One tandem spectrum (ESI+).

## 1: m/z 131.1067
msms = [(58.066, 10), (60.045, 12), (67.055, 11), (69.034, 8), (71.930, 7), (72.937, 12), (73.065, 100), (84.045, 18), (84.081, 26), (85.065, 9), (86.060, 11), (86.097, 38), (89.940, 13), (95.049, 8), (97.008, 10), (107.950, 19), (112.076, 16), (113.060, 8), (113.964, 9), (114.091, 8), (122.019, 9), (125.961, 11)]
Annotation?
Low-mass fragments fit 86.097 C5H12N+, 86.060 C4H8NO+, 85.065 C5H9O+, 84.081 C5H10N+, 73.065 C4H9O+, 60.045 C2H6NO+, 58.066 C3H8N+. Observed at 1.3 min.

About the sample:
Sample origin: Homo sapiens
Mass spectrometer: Q Exactive
Material: human milk
Tags: Human milk, Breastmilk
Accession: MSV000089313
